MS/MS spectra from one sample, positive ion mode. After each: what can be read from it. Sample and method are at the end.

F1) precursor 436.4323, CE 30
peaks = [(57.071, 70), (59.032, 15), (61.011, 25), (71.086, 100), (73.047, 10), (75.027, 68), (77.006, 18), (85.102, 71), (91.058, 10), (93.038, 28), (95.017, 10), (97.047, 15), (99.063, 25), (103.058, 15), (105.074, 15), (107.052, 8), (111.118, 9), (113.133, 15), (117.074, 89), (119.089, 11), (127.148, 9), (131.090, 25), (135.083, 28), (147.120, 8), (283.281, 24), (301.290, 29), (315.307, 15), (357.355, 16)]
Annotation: Fragments with one fitting formula: 113.133 C8H17+, 111.118 C8H15+, 85.102 C6H13+, 71.086 C5H11+. No formula scored well. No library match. It comes off at 12.3 min.

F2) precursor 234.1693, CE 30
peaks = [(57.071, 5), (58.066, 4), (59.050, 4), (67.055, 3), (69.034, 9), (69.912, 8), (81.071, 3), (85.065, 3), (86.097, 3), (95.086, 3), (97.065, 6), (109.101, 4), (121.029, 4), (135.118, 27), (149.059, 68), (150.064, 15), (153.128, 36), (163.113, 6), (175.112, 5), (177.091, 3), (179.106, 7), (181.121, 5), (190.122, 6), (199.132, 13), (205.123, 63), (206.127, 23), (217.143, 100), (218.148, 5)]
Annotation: Ion formula C11H24NO4+; adduct and structure open. It comes off at 12.3 min.

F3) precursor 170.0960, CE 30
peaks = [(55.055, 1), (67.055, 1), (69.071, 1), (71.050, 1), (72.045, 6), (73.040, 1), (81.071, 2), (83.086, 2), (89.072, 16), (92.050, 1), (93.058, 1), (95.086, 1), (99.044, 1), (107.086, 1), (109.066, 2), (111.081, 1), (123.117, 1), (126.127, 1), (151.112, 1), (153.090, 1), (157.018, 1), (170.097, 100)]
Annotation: Ion formula C12H12N+; adduct and structure open. It comes off at 12.3 min.

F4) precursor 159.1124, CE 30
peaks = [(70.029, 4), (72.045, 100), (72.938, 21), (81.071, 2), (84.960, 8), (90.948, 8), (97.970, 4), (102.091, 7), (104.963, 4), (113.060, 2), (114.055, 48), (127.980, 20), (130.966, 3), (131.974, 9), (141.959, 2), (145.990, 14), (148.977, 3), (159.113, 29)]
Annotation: [M+H]+ of C7H14N2O2; best candidate, uncertain: N,N-dimethylmorpholine-4-carboxamide, CN(C)C(=O)N1CCOCC1. It comes off at 12.3 min.
Chance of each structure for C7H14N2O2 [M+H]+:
0.55 N,N-dimethylmorpholine-4-carboxamide, CN(C)C(=O)N1CCOCC1
0.45 not listed
Peaks:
72.045 = C3H6NO+ (loss of C4H9NO)
102.091 = C5H12NO+ (loss of C2H3NO)
114.055 = C5H8NO2+ (loss of C2H7N)
159.113 = C7H15N2O2+ precursor

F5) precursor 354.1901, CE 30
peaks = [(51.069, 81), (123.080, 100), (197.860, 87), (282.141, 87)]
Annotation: Tentative composition C18H28NO6+. It comes off at 12.3 min.

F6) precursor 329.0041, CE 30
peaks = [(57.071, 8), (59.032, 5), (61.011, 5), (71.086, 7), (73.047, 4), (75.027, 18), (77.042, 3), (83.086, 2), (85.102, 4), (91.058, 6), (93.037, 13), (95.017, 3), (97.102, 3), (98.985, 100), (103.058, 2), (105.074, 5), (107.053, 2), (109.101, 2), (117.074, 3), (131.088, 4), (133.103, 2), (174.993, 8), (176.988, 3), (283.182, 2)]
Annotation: Fragments with one fitting formula: 71.086 C5H11+, 57.071 C4H9+. No formula scored well. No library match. It comes off at 12.3 min.

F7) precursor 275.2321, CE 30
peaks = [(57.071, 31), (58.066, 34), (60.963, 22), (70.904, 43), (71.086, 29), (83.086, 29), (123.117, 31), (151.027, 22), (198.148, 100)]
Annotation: Tentative composition C14H31N2O3+. A better scan would help confirm this. It comes off at 12.3 min.

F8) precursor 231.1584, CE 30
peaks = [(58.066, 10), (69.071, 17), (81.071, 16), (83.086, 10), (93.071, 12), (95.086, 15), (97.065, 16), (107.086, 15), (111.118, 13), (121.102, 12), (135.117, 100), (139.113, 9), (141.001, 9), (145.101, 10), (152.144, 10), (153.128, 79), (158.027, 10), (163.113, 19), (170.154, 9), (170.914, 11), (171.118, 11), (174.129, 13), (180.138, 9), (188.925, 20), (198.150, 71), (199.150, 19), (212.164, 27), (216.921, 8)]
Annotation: Likely Dodecanedioic acid, O=C(O)CCCCCCCCCCC(=O)O or a close isomer (C12H22O4, [M+H]+). It comes off at 12.3 min.
Chance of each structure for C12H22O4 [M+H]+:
0.35 Dodecanedioic acid, O=C(O)CCCCCCCCCCC(=O)O
0.21 11-methoxy-11-oxoundecanoic acid, COC(=O)CCCCCCCCCC(=O)O
0.44 not listed
Peaks:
69.071 = C5H9+
81.071 = C6H9+
83.086 = C6H11+
93.071 = C7H9+
95.086 = C7H11+
97.065 = C6H9O+
107.086 = C8H11+
111.118 = C8H15+
121.102 = C9H13+
135.117 = C10H15+ (loss of C2H8O4)
139.113 = C9H15O+ (loss of C3H8O3)
145.101 = C11H13+ (loss of CH10O4)
153.128 = C10H17O+ (loss of C2H6O3)
163.113 = C11H15O+ (loss of CH8O3)

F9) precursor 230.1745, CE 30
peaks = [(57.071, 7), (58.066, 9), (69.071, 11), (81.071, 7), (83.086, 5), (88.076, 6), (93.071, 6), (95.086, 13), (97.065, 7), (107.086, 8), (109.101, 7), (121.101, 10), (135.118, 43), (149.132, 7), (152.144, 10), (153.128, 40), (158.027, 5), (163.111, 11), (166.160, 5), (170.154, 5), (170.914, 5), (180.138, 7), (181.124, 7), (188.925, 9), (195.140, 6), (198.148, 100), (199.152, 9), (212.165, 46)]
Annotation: Ion formula C12H24NO3+; adduct and structure open. It comes off at 12.3 min.
Peaks:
57.071 = C4H9+
69.071 = C5H9+
81.071 = C6H9+
83.086 = C6H11+
93.071 = C7H9+
95.086 = C7H11+
97.065 = C6H9O+
107.086 = C8H11+
109.101 = C8H13+
121.101 = C9H13+
135.118 = C10H15+ (loss of C2H9NO3)
152.144 = C10H18N+ (loss of C2H6O3)
153.128 = C10H17O+ (loss of C2H7NO2)
166.160 = C11H20N+ (loss of CH2O2 + H2O)
180.138 = C11H18NO+ (loss of CH6O2)
181.124 = C11H17O2+ (loss of CH7NO)
212.165 = C12H22NO2+ (loss of H2O)

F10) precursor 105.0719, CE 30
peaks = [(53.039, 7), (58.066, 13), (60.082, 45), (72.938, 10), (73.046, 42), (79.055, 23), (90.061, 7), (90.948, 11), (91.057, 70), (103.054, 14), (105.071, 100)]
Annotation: Mass differences fit CH4O to 73.046. Fragments with one fitting formula: 79.055 C6H7+. No formula scored well. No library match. It comes off at 12.3 min.

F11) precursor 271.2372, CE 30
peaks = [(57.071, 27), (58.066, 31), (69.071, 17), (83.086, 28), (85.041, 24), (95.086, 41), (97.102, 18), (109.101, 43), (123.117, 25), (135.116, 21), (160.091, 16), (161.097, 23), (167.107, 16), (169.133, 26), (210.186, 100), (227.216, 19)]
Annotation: Formula candidates: C15H31N2O2+, score 0.54. Top candidate: [M+H]+ of C15H30N2O2. Under C15H31N2O2+: peaks explained: 210.186 C13H24NO+, 123.117 C9H15+, 109.101 C8H13+, 97.102 C7H13+, 95.086 C7H11+, 85.041 C3H5N2O+, 83.086 C6H11+, 69.071 C5H9+, 58.066 C3H8N+, 57.071 C4H9+. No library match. It comes off at 12.3 min.

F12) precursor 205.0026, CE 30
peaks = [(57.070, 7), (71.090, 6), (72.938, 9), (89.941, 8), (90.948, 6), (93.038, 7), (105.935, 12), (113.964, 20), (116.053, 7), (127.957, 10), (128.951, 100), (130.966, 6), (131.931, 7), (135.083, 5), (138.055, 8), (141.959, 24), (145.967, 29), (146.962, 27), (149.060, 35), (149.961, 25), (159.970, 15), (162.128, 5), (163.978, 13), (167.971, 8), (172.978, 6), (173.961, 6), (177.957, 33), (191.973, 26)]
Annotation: Reads as inorganic or metal-containing ion. It comes off at 12.3 min.

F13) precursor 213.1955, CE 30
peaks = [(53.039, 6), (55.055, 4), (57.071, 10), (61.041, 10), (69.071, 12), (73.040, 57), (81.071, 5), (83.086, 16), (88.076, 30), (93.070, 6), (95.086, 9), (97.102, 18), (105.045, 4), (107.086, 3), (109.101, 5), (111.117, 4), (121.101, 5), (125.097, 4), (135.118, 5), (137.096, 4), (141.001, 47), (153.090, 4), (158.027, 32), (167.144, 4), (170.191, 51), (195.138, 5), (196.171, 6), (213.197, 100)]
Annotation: Ion C12H25N2O+, likely [M+H]+ of C12H24N2O; structure open. It comes off at 12.3 min.
Chance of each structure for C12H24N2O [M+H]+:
0.11 CCCCCCCCC=CCNC(N)=O (in silico)
0.03 5-nonyl-4,5-dihydro-1,3-oxazol-2-amine, CCCCCCCCCC1CN=C(N)O1
0.86 not listed
Peaks:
53.039 = C4H5+
55.055 = C4H7+
57.071 = C4H9+
69.071 = C5H9+
73.040 = C2H5N2O+
81.071 = C6H9+
83.086 = C6H11+
88.076 = C4H10NO+
93.070 = C7H9+
95.086 = C7H11+
97.102 = C7H13+
107.086 = C8H11+
109.101 = C8H13+
111.117 = C8H15+
121.101 = C9H13+ (loss of C3H12N2O)
125.097 = C8H13O+ (loss of C4H12N2)
135.118 = C10H15+ (loss of C2H10N2O)
167.144 = C11H19O+ (loss of CH6N2)
170.191 = C11H24N+ (loss of HNCO)
196.171 = C12H22NO+ (loss of NH3)
213.197 = C12H25N2O+ precursor

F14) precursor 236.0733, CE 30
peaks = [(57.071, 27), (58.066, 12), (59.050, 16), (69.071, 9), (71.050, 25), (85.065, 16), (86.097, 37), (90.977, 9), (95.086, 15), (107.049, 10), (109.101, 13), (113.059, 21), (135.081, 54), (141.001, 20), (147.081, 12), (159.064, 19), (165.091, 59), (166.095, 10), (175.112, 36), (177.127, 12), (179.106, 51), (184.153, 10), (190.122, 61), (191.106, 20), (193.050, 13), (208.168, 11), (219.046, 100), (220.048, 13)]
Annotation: Tentative composition C12H14NO2S+. It comes off at 12.4 min.

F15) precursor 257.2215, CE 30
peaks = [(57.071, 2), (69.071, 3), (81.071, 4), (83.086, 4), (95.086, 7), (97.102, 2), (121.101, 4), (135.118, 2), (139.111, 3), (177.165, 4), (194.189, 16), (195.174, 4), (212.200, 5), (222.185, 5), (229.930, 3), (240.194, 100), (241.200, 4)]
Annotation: Tentative composition C14H29N2O2+. Another ion of the same compound would help confirm this. It comes off at 12.4 min.

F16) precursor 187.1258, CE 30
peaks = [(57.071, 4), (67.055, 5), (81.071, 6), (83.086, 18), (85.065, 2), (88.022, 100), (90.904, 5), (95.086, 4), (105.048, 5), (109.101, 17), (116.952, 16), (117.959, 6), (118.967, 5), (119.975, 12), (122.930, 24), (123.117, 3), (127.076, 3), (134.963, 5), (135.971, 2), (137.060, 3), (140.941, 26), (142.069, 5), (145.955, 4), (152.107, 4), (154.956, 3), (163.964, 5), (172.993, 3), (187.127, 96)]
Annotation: [M+H]+ of C9H18N2S; best candidate, uncertain: 3-cyclohexyl-1,1-dimethylthiourea, CN(C)C(=S)NC1CCCCC1. It comes off at 12.4 min.
Chance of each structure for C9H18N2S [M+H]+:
0.61 3-cyclohexyl-1,1-dimethylthiourea, CN(C)C(=S)NC1CCCCC1
0.39 not listed
Peaks:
67.055 = C5H7+
81.071 = C6H9+
83.086 = C6H11+
88.022 = C3H6NS+ (loss of C6H13N)
105.048 = C3H9N2S+ (loss of C6H10)
109.101 = C8H13+ (loss of CH6N2S)
142.069 = C7H12NS+ (loss of C2H7N)
187.127 = C9H19N2S+ precursor

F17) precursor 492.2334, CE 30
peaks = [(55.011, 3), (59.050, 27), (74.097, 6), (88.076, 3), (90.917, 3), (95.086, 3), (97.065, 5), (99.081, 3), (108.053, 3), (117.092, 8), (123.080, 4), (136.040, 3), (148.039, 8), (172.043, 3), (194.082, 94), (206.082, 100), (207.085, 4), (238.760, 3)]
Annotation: Fragments with one fitting formula: 117.092 C6H13O2+, 74.097 C4H12N+, 59.050 C3H7O+. Formula candidates: C25H38N3O3S2+, score 0.30; C24H34N3O8+, score 0.12. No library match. It comes off at 12.4 min.

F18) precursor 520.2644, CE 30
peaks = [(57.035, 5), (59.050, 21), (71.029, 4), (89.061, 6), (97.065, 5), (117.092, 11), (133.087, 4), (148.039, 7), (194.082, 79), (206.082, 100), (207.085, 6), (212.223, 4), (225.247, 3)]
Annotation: Fragments with one fitting formula: 117.092 C6H13O2+, 97.065 C6H9O+, 89.061 C4H9O2+. Formula candidates: C26H38N3O8+, score 0.36. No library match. It comes off at 12.4 min.

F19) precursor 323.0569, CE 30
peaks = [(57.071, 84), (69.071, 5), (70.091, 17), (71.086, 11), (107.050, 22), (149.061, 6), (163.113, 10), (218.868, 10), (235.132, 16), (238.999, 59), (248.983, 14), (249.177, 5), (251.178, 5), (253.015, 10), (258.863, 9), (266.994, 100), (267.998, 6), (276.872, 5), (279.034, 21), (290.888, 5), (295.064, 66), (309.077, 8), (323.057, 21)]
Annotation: Mass differences fit CO to 295.064. Fragments with one fitting formula: 107.050 C7H7O+, 71.086 C5H11+. No formula scored well. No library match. It comes off at 12.4 min.

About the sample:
Organism: Homo sapiens
Acquired on: Agilent 6545 QTOF
Genotype: control (empty vector)
Extract: 80% methanol
Strain: MDA-MB-231
Material: breast cancer cells
Sample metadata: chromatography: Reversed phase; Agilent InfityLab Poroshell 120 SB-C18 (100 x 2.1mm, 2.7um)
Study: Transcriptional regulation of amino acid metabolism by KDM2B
